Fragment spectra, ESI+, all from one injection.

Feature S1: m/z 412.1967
MZ = 81.070, intensity = 13, assignment = C6H9+ / MZ = 87.044, intensity = 17, assignment = C4H7O2+ / MZ = 89.060, intensity = 87, assignment = C4H9O2+ / MZ = 99.044, intensity = 16, assignment = C5H7O2+ / MZ = 99.081, intensity = 19, assignment = C6H11O+ / MZ = 101.096, intensity = 10, assignment = C6H13O+ / MZ = 115.075, intensity = 17, assignment = C6H11O2+ / MZ = 117.055, intensity = 22, assignment = C5H9O3+ / MZ = 133.086, intensity = 100, assignment = C6H13O3+ / MZ = 155.107, intensity = 20, assignment = C9H15O2+ / MZ = 157.122, intensity = 29, assignment = C9H17O2+ / MZ = 177.113, intensity = 13, assignment = C8H17O4+ / MZ = 229.123, intensity = 12, assignment = C15H17O2+ / MZ = 239.148, intensity = 30, assignment = C10H23O6+ / MZ = 243.138, intensity = 13, assignment = C16H19O2+ / MZ = 257.118, intensity = 10 / MZ = 257.154, intensity = 12, assignment = C17H21O2+ / MZ = 258.185, intensity = 11, assignment = C17H24NO+ / MZ = 271.134, intensity = 18, assignment = C17H19O3+ / MZ = 285.149, intensity = 17, assignment = C18H21O3+ / MZ = 289.145, intensity = 12, assignment = C17H21O4+ / MZ = 299.129, intensity = 22, assignment = C18H19O4+ / MZ = 303.160, intensity = 19, assignment = C18H23O4+ / MZ = 313.144, intensity = 18, assignment = C19H21O4+ / MZ = 317.139, intensity = 27, assignment = C18H21O5+ / MZ = 331.155, intensity = 35, assignment = C19H23O5+ / MZ = 331.192, intensity = 13 / MZ = 335.150, intensity = 15, assignment = C18H23O6+ / MZ = 345.135, intensity = 16, assignment = C19H21O6+ / MZ = 349.166, intensity = 30 / MZ = 359.150, intensity = 32, assignment = C20H23O6+ / MZ = 359.187, intensity = 16 / MZ = 363.145, intensity = 21, assignment = C19H23O7+ / MZ = 377.161, intensity = 67, assignment = C20H25O7+ / MZ = 377.199, intensity = 16 / MZ = 395.170, intensity = 44, assignment = C20H27O8+
ID: C20H30NO8+; most likely C20H26O8 as [M+NH4]+. No structure assigned. This scan alone may not settle the call. (p = 0.92). Retention time: 6.2 min.

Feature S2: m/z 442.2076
MZ = 89.060, intensity = 6, assignment = C4H9O2+ / MZ = 97.065, intensity = 8, assignment = C6H9O+ / MZ = 99.044, intensity = 4 / MZ = 101.060, intensity = 4, assignment = C5H9O2+ / MZ = 103.039, intensity = 16, assignment = C4H7O3+ / MZ = 129.091, intensity = 100, assignment = C7H13O2+ / MZ = 135.080, intensity = 5, assignment = C9H11O+ / MZ = 141.091, intensity = 23, assignment = C8H13O2+ / MZ = 155.107, intensity = 5, assignment = C9H15O2+ / MZ = 241.123, intensity = 4 / MZ = 255.138, intensity = 4 / MZ = 283.135, intensity = 5 / MZ = 287.130, intensity = 5 / MZ = 297.154, intensity = 5, assignment = C12H25O8+ / MZ = 301.146, intensity = 6 / MZ = 311.130, intensity = 4 / MZ = 315.125, intensity = 4 / MZ = 315.162, intensity = 5 / MZ = 319.157, intensity = 5 / MZ = 329.141, intensity = 8 / MZ = 329.178, intensity = 4 / MZ = 343.157, intensity = 6 / MZ = 343.194, intensity = 4 / MZ = 347.153, intensity = 10 / MZ = 357.137, intensity = 5 / MZ = 361.168, intensity = 9 / MZ = 361.205, intensity = 4 / MZ = 365.163, intensity = 6 / MZ = 375.148, intensity = 8 / MZ = 379.176, intensity = 7, assignment = C20H27O7+ / MZ = 389.163, intensity = 10 / MZ = 389.201, intensity = 7 / MZ = 393.159, intensity = 9 / MZ = 407.175, intensity = 17 / MZ = 407.215, intensity = 5 / MZ = 425.180, intensity = 8, assignment = C21H29O9+
ID: C21H32NO9+; most likely C21H28O9 as [M+NH4]+. No structure assigned. This scan alone may not settle the call. (p = 0.92). Retention time: 6.2 min.

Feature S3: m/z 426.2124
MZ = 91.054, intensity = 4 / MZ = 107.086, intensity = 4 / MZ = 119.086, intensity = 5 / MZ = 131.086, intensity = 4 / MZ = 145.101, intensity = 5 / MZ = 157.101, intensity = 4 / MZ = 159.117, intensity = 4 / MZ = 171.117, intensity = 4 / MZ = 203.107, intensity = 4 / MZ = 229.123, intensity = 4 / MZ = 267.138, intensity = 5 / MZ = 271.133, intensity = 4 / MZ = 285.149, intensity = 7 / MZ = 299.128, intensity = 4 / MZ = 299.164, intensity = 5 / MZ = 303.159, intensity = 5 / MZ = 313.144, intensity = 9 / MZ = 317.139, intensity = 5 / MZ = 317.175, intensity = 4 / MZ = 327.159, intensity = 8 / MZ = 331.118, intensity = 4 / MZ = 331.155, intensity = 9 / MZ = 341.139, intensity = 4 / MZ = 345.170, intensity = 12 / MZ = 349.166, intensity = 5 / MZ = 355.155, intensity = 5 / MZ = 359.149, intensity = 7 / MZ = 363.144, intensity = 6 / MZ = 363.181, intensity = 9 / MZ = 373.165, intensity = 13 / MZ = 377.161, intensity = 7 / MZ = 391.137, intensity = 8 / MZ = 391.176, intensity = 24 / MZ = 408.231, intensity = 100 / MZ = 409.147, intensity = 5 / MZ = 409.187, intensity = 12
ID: C21H32NO8+; most likely C21H28O8 as [M+NH4]+. No structure assigned. Some main peaks are unassigned, so the spectrum may be mixed. Retention time: 6.3 min.

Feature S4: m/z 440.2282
MZ = 99.044, intensity = 21, assignment = C5H7O2+ / MZ = 107.086, intensity = 22, assignment = C8H11+ / MZ = 109.065, intensity = 22, assignment = C7H9O+ / MZ = 151.076, intensity = 27, assignment = C9H11O2+ / MZ = 229.122, intensity = 24, assignment = C15H17O2+ / MZ = 243.138, intensity = 22, assignment = C16H19O2+ / MZ = 257.118, intensity = 22 / MZ = 271.133, intensity = 25 / MZ = 285.149, intensity = 23 / MZ = 299.128, intensity = 25 / MZ = 299.164, intensity = 29, assignment = C19H23O3+ / MZ = 313.144, intensity = 24, assignment = C19H21O4+ / MZ = 313.180, intensity = 22, assignment = C20H25O3+ / MZ = 315.123, intensity = 21 / MZ = 317.139, intensity = 27 / MZ = 327.123, intensity = 33, assignment = C19H19O5+ / MZ = 327.160, intensity = 38, assignment = C20H23O4+ / MZ = 331.154, intensity = 29, assignment = C19H23O5+ / MZ = 341.175, intensity = 43, assignment = C21H25O4+ / MZ = 345.133, intensity = 35, assignment = C19H21O6+ / MZ = 345.170, intensity = 33, assignment = C20H25O5+ / MZ = 359.149, intensity = 46, assignment = C20H23O6+ / MZ = 359.186, intensity = 55, assignment = C21H27O5+ / MZ = 363.143, intensity = 29 / MZ = 369.170, intensity = 29, assignment = C22H25O5+ / MZ = 373.166, intensity = 26, assignment = C21H25O6+ / MZ = 377.159, intensity = 44, assignment = C20H25O7+ / MZ = 377.197, intensity = 33 / MZ = 387.142, intensity = 34 / MZ = 387.181, intensity = 69, assignment = C22H27O6+ / MZ = 391.134, intensity = 37 / MZ = 404.200, intensity = 36 / MZ = 405.153, intensity = 81 / MZ = 405.192, intensity = 100 / MZ = 423.154, intensity = 48 / MZ = 423.204, intensity = 44
ID: C22H34NO8+; most likely C22H30O8 as [M+NH4]+. No structure assigned. (p = 0.94). Retention time: 6.3 min.

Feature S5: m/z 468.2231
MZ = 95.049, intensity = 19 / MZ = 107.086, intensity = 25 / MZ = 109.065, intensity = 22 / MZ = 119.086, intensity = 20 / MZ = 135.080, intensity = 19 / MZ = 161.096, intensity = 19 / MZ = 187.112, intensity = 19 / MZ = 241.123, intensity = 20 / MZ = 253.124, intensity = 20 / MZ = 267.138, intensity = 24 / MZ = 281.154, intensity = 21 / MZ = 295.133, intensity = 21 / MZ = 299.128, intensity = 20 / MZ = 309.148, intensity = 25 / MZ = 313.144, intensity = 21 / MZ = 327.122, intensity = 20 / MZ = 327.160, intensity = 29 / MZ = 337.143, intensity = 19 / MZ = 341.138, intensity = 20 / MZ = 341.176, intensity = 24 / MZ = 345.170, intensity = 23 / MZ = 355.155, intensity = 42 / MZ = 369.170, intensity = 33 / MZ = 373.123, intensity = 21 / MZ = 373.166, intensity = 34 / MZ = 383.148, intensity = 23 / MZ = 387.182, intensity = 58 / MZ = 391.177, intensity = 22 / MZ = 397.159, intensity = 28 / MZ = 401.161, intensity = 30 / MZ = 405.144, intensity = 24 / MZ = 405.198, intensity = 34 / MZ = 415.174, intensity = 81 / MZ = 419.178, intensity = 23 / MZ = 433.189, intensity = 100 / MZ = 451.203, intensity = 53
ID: C23H34NO9+; most likely C23H30O9 as [M+NH4]+. No structure assigned. Retention time: 6.3 min.

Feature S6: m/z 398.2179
MZ = 89.060, intensity = 38, assignment = C4H9O2+ / MZ = 99.044, intensity = 8, assignment = C5H7O2+ / MZ = 101.060, intensity = 60, assignment = C5H9O2+ / MZ = 117.055, intensity = 19, assignment = C5H9O3+ / MZ = 133.086, intensity = 54, assignment = C6H13O3+ / MZ = 169.122, intensity = 100, assignment = C10H17O2+ / MZ = 177.112, intensity = 5, assignment = C8H17O4+ / MZ = 187.112, intensity = 5, assignment = C13H15O+ / MZ = 215.107, intensity = 5, assignment = C14H15O2+ / MZ = 217.122, intensity = 5, assignment = C14H17O2+ / MZ = 221.138, intensity = 6, assignment = C10H21O5+ / MZ = 229.123, intensity = 5 / MZ = 231.138, intensity = 5, assignment = C15H19O2+ / MZ = 239.148, intensity = 7 / MZ = 255.174, intensity = 6, assignment = C18H23O+ / MZ = 257.117, intensity = 5 / MZ = 259.133, intensity = 5 / MZ = 261.112, intensity = 8 / MZ = 271.169, intensity = 5, assignment = C18H23O2+ / MZ = 285.149, intensity = 5, assignment = C18H21O3+ / MZ = 287.128, intensity = 6, assignment = C17H19O4+ / MZ = 289.144, intensity = 5, assignment = C17H21O4+ / MZ = 299.164, intensity = 8, assignment = C19H23O3+ / MZ = 303.123, intensity = 6, assignment = C17H19O5+ / MZ = 303.159, intensity = 5, assignment = C18H23O4+ / MZ = 317.138, intensity = 7, assignment = C18H21O5+ / MZ = 317.175, intensity = 21, assignment = C19H25O4+ / MZ = 321.170, intensity = 5, assignment = C18H25O5+ / MZ = 335.149, intensity = 8, assignment = C18H23O6+ / MZ = 345.132, intensity = 5 / MZ = 345.170, intensity = 25, assignment = C20H25O5+ / MZ = 349.128, intensity = 5 / MZ = 363.143, intensity = 14 / MZ = 363.181, intensity = 30, assignment = C20H27O6+ / MZ = 381.154, intensity = 9 / MZ = 381.192, intensity = 10, assignment = C20H29O7+
ID: C20H32NO7+; most likely C20H28O7 as [M+NH4]+. No structure assigned. (p = 0.85). Retention time: 6.4 min.

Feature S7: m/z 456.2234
MZ = 83.049, intensity = 25, assignment = C5H7O+ / MZ = 89.060, intensity = 36, assignment = C4H9O2+ / MZ = 101.060, intensity = 24, assignment = C5H9O2+ / MZ = 107.086, intensity = 24, assignment = C8H11+ / MZ = 109.065, intensity = 23, assignment = C7H9O+ / MZ = 119.086, intensity = 22, assignment = C9H11+ / MZ = 133.086, intensity = 22, assignment = C6H13O3+ / MZ = 135.081, intensity = 23, assignment = C9H11O+ / MZ = 161.096, intensity = 24, assignment = C11H13O+ / MZ = 215.107, intensity = 27, assignment = C14H15O2+ / MZ = 241.123, intensity = 23, assignment = C16H17O2+ / MZ = 255.139, intensity = 26 / MZ = 287.128, intensity = 23 / MZ = 297.149, intensity = 32, assignment = C19H21O3+ / MZ = 301.144, intensity = 23 / MZ = 315.159, intensity = 35, assignment = C19H23O4+ / MZ = 325.143, intensity = 29, assignment = C20H21O4+ / MZ = 329.138, intensity = 26, assignment = C19H21O5+ / MZ = 329.175, intensity = 22, assignment = C20H25O4+ / MZ = 343.154, intensity = 48, assignment = C20H23O5+ / MZ = 347.150, intensity = 22, assignment = C19H23O6+ / MZ = 357.170, intensity = 38, assignment = C21H25O5+ / MZ = 361.127, intensity = 30 / MZ = 361.165, intensity = 49, assignment = C20H25O6+ / MZ = 371.150, intensity = 33, assignment = C21H23O6+ / MZ = 375.142, intensity = 27 / MZ = 375.181, intensity = 49, assignment = C21H27O6+ / MZ = 379.178, intensity = 30 / MZ = 385.162, intensity = 29 / MZ = 389.161, intensity = 43 / MZ = 393.154, intensity = 34, assignment = C20H25O8+ / MZ = 393.192, intensity = 36, assignment = C21H29O7+ / MZ = 403.175, intensity = 79, assignment = C22H27O7+ / MZ = 407.177, intensity = 36 / MZ = 421.188, intensity = 100 / MZ = 439.206, intensity = 43
ID: C22H34NO9+; most likely C22H30O9 as [M+NH4]+. No structure assigned. (p = 0.96). Retention time: 6.4 min.

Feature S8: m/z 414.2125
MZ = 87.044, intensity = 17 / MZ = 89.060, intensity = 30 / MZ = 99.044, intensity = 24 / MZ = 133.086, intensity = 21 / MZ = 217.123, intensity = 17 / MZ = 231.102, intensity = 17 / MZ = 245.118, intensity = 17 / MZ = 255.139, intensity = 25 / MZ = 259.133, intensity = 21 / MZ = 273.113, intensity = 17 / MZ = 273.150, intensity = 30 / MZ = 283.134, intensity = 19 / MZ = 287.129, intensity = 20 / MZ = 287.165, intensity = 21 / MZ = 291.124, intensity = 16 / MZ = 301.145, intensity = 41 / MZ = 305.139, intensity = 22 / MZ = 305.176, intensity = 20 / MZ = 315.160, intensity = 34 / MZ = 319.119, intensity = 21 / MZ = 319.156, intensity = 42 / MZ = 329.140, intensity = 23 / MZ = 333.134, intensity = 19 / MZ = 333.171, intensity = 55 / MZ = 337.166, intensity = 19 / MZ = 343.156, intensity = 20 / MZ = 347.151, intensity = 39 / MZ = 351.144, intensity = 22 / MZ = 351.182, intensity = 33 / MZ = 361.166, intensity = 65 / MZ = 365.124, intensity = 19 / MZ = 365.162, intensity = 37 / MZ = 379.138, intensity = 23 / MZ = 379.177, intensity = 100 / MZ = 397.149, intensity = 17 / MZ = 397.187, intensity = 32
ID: C20H32NO8+; most likely C20H28O8 as [M+NH4]+. No structure assigned. Retention time: 6.5 min.

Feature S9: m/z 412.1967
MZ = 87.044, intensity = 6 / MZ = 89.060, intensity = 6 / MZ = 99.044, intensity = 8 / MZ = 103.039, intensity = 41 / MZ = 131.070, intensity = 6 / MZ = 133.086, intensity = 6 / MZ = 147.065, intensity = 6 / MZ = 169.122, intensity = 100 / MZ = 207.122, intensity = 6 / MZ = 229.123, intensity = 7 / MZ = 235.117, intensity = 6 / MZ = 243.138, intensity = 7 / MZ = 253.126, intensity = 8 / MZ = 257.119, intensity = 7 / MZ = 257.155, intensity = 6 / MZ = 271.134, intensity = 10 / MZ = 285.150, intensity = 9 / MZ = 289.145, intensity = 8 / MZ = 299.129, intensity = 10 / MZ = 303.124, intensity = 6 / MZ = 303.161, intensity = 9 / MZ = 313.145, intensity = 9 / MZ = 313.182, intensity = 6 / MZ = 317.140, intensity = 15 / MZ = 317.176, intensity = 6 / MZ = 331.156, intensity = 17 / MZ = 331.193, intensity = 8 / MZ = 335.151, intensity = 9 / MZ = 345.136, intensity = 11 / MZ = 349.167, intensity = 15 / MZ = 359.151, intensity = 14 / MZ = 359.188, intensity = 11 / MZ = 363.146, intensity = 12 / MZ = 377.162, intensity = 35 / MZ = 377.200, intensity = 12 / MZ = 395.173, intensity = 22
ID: Ion formula C20H30NO8+; adduct and structure open. This scan alone may not settle the call. Retention time: 6.5 min.

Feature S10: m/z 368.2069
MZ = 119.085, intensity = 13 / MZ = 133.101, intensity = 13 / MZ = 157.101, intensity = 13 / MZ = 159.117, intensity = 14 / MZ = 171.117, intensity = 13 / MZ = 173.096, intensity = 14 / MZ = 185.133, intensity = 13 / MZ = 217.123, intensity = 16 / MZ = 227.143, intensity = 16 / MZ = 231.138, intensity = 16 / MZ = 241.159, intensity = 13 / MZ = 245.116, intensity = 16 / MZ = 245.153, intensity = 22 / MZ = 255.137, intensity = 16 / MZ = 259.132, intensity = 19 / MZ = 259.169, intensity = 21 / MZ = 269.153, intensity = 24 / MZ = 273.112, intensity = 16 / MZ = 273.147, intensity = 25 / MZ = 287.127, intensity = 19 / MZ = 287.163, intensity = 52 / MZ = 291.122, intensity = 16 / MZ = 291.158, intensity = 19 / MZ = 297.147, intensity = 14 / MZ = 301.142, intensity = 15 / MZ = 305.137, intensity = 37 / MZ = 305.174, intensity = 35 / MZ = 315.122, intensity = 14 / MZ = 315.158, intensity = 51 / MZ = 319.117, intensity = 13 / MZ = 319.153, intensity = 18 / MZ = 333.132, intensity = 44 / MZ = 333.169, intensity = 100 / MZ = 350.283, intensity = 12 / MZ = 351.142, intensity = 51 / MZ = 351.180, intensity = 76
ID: C19H30NO6+; most likely C19H26O6 as [M+NH4]+. No structure assigned. Retention time: 6.6 min.

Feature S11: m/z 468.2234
MZ = 93.070, intensity = 23, assignment = C7H9+ / MZ = 95.049, intensity = 24, assignment = C6H7O+ / MZ = 107.086, intensity = 22, assignment = C8H11+ / MZ = 109.065, intensity = 26, assignment = C7H9O+ / MZ = 119.086, intensity = 21, assignment = C9H11+ / MZ = 121.101, intensity = 21, assignment = C9H13+ / MZ = 135.081, intensity = 24, assignment = C9H11O+ / MZ = 157.101, intensity = 24, assignment = C12H13+ / MZ = 171.117, intensity = 24, assignment = C13H15+ / MZ = 199.112, intensity = 22, assignment = C14H15O+ / MZ = 229.122, intensity = 22, assignment = C15H17O2+ / MZ = 267.138, intensity = 27 / MZ = 285.149, intensity = 22, assignment = C18H21O3+ / MZ = 299.128, intensity = 22 / MZ = 309.148, intensity = 27, assignment = C20H21O3+ / MZ = 313.144, intensity = 27 / MZ = 327.159, intensity = 33, assignment = C20H23O4+ / MZ = 337.143, intensity = 21, assignment = C21H21O4+ / MZ = 341.139, intensity = 22, assignment = C20H21O5+ / MZ = 341.175, intensity = 26, assignment = C21H25O4+ / MZ = 355.154, intensity = 45, assignment = C21H23O5+ / MZ = 359.148, intensity = 22, assignment = C20H23O6+ / MZ = 369.170, intensity = 39, assignment = C22H25O5+ / MZ = 369.208, intensity = 27 / MZ = 373.165, intensity = 37, assignment = C21H25O6+ / MZ = 383.148, intensity = 22 / MZ = 387.181, intensity = 49, assignment = C22H27O6+ / MZ = 391.178, intensity = 27 / MZ = 401.160, intensity = 35, assignment = C22H25O7+ / MZ = 405.194, intensity = 51 / MZ = 415.169, intensity = 60 / MZ = 415.215, intensity = 41 / MZ = 419.171, intensity = 38, assignment = C22H27O8+ / MZ = 433.184, intensity = 100 / MZ = 433.229, intensity = 22 / MZ = 451.200, intensity = 50
ID: C23H34NO9+; most likely C23H30O9 as [M+NH4]+. No structure assigned. (p = 0.94). Retention time: 6.6 min.

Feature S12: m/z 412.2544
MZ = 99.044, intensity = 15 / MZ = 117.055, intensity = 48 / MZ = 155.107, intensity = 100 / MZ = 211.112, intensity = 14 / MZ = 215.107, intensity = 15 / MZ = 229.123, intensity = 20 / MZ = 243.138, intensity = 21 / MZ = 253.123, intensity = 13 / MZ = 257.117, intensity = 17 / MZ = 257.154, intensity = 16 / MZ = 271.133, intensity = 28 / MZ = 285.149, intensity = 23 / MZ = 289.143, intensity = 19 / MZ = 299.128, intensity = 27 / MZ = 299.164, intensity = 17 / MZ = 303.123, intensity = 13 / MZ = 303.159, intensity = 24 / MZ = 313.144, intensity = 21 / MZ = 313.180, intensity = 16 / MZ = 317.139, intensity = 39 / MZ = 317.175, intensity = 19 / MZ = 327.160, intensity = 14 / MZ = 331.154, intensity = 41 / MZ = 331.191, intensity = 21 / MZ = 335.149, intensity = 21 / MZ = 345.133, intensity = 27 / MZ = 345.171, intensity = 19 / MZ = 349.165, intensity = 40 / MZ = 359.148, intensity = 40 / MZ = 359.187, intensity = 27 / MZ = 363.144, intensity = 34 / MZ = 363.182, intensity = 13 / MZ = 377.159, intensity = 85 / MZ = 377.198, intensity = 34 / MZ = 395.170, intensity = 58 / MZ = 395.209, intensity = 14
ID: C18H38NO9+; most likely C18H34O9 as [M+NH4]+. No structure assigned. Some main peaks are unassigned, so the spectrum may be mixed. Retention time: 6.7 min.

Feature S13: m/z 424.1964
MZ = 119.086, intensity = 20, assignment = C9H11+ / MZ = 157.101, intensity = 19, assignment = C12H13+ / MZ = 171.117, intensity = 19, assignment = C13H15+ / MZ = 173.096, intensity = 19, assignment = C12H13O+ / MZ = 177.091, intensity = 20, assignment = C11H13O2+ / MZ = 241.123, intensity = 25, assignment = C16H17O2+ / MZ = 255.138, intensity = 22, assignment = C17H19O2+ / MZ = 269.117, intensity = 21 / MZ = 269.154, intensity = 22, assignment = C18H21O2+ / MZ = 283.133, intensity = 30, assignment = C18H19O3+ / MZ = 283.169, intensity = 23, assignment = C19H23O2+ / MZ = 297.149, intensity = 27, assignment = C19H21O3+ / MZ = 297.185, intensity = 20, assignment = C20H25O2+ / MZ = 301.144, intensity = 35, assignment = C18H21O4+ / MZ = 311.128, intensity = 31, assignment = C19H19O4+ / MZ = 311.164, intensity = 22, assignment = C20H23O3+ / MZ = 315.159, intensity = 33, assignment = C19H23O4+ / MZ = 325.143, intensity = 24, assignment = C20H21O4+ / MZ = 325.180, intensity = 27 / MZ = 329.138, intensity = 38, assignment = C19H21O5+ / MZ = 329.175, intensity = 23, assignment = C20H25O4+ / MZ = 343.154, intensity = 56, assignment = C20H23O5+ / MZ = 343.191, intensity = 45 / MZ = 347.149, intensity = 28, assignment = C19H23O6+ / MZ = 353.175, intensity = 23 / MZ = 357.132, intensity = 25 / MZ = 361.164, intensity = 65, assignment = C20H25O6+ / MZ = 361.202, intensity = 22 / MZ = 371.148, intensity = 38 / MZ = 371.186, intensity = 55 / MZ = 375.143, intensity = 37, assignment = C20H23O7+ / MZ = 389.158, intensity = 100 / MZ = 389.198, intensity = 74 / MZ = 407.170, intensity = 83, assignment = C21H27O8+ / MZ = 407.210, intensity = 32 / MZ = 424.194, intensity = 21, assignment = precursor
ID: C21H30NO8+; most likely C21H26O8 as [M+NH4]+. No structure assigned. (p = 0.94). Retention time: 6.7 min.

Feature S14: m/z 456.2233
MZ = 89.060, intensity = 5, assignment = C4H9O2+ / MZ = 99.044, intensity = 9, assignment = C5H7O2+ / MZ = 101.060, intensity = 14, assignment = C5H9O2+ / MZ = 117.055, intensity = 49, assignment = C5H9O3+ / MZ = 133.086, intensity = 4, assignment = C6H13O3+ / MZ = 155.107, intensity = 100, assignment = C9H15O2+ / MZ = 161.081, intensity = 4 / MZ = 315.159, intensity = 3 / MZ = 343.154, intensity = 4 / MZ = 361.165, intensity = 4, assignment = C20H25O6+ / MZ = 375.180, intensity = 4, assignment = C21H27O6+ / MZ = 379.177, intensity = 3 / MZ = 389.160, intensity = 4 / MZ = 393.196, intensity = 3 / MZ = 403.173, intensity = 5 / MZ = 407.172, intensity = 4 / MZ = 421.187, intensity = 8, assignment = C22H29O8+ / MZ = 439.203, intensity = 4
ID: C22H34NO9+; most likely C22H30O9 as [M+NH4]+. No structure assigned. (p = 0.88). Retention time: 6.7 min.

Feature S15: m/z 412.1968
MZ = 101.060, intensity = 48, assignment = C5H9O2+ / MZ = 107.086, intensity = 16, assignment = C8H11+ / MZ = 171.117, intensity = 17, assignment = C13H15+ / MZ = 213.128, intensity = 15, assignment = C15H17O+ / MZ = 215.107, intensity = 16, assignment = C14H15O2+ / MZ = 229.123, intensity = 21, assignment = C15H17O2+ / MZ = 243.138, intensity = 18, assignment = C16H19O2+ / MZ = 253.124, intensity = 16, assignment = C17H17O2+ / MZ = 257.117, intensity = 22 / MZ = 257.154, intensity = 16, assignment = C17H21O2+ / MZ = 271.133, intensity = 29, assignment = C17H19O3+ / MZ = 271.169, intensity = 15, assignment = C18H23O2+ / MZ = 285.149, intensity = 26, assignment = C18H21O3+ / MZ = 289.143, intensity = 21, assignment = C17H21O4+ / MZ = 299.128, intensity = 29, assignment = C18H19O4+ / MZ = 299.164, intensity = 19, assignment = C19H23O3+ / MZ = 303.159, intensity = 23, assignment = C18H23O4+ / MZ = 313.143, intensity = 21, assignment = C19H21O4+ / MZ = 313.180, intensity = 18 / MZ = 317.138, intensity = 45, assignment = C18H21O5+ / MZ = 317.175, intensity = 22, assignment = C19H25O4+ / MZ = 327.160, intensity = 19 / MZ = 331.154, intensity = 49, assignment = C19H23O5+ / MZ = 331.191, intensity = 30 / MZ = 335.149, intensity = 24, assignment = C18H23O6+ / MZ = 341.175, intensity = 16 / MZ = 345.133, intensity = 31, assignment = C19H21O6+ / MZ = 345.170, intensity = 21 / MZ = 349.165, intensity = 51, assignment = C19H25O6+ / MZ = 359.148, intensity = 39, assignment = C20H23O6+ / MZ = 359.186, intensity = 37 / MZ = 363.144, intensity = 37, assignment = C19H23O7+ / MZ = 377.159, intensity = 100, assignment = C20H25O7+ / MZ = 377.198, intensity = 42 / MZ = 395.170, intensity = 63, assignment = C20H27O8+ / MZ = 395.209, intensity = 16
ID: C20H30NO8+; most likely C20H26O8 as [M+NH4]+. No structure assigned. This scan alone may not settle the call. (p = 0.93). Retention time: 6.8 min.

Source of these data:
Source given for the study: Ocean Environmental Samples
MS platform: Q Exactive
Method: Q Exactive
Dataset: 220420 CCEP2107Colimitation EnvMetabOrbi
Keywords: Ocean
